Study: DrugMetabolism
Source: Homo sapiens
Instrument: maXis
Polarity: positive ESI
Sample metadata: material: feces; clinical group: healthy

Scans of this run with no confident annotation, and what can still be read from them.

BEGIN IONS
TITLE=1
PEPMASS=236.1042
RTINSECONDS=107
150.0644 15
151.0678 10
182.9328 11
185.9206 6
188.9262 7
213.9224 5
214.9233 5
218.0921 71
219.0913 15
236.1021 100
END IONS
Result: Candidate ion formulas, none certain: C11H14N3O3+ 0.51. The first would be C11H13N3O3 as [M+H]+. Precursor loses H2O to 218.0921.

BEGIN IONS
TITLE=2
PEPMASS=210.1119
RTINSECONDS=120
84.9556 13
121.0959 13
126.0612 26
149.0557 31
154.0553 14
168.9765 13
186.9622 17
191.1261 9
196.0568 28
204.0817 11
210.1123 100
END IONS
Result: Composition C11H16NO3+; not identified further. This scan alone may not settle the call. Some main peaks are unassigned, so the spectrum may be mixed.

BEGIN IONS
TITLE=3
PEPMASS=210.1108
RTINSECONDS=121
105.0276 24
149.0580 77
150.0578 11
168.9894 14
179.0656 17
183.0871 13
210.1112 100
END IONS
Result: Best ion formula, uncertain: C11H16NO3+. This scan alone may not settle the call.

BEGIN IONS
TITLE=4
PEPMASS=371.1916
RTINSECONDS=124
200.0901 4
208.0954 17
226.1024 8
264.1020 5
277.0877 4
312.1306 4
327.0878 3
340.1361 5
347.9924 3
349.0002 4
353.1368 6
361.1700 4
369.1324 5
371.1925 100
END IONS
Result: No annotation.

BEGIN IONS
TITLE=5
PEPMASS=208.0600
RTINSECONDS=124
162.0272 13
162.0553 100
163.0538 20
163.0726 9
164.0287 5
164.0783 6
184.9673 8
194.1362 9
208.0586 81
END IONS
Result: Likely formula C10H9NO4 ([M+H]+, ion C10H10NO4+). This scan alone may not settle the call.

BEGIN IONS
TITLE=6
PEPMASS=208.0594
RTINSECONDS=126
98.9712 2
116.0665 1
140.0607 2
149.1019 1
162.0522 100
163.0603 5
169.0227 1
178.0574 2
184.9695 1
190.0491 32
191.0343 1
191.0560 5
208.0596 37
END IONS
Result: Composition C10H10NO4+; not identified further. This scan alone may not settle the call.

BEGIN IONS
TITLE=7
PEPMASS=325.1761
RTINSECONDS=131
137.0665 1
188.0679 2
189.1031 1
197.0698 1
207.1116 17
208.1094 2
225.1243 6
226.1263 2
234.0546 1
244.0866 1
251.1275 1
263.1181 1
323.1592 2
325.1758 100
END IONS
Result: Candidate ion formulas, none certain: C16H25N2O5+ 0.55. The first would be C16H24N2O5 as [M+H]+.

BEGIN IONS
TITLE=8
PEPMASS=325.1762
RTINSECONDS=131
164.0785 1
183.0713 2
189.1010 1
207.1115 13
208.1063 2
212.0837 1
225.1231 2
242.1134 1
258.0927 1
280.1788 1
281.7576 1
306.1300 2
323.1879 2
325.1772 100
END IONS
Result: Candidate ion formulas, none certain: C16H25N2O5+ 0.08.
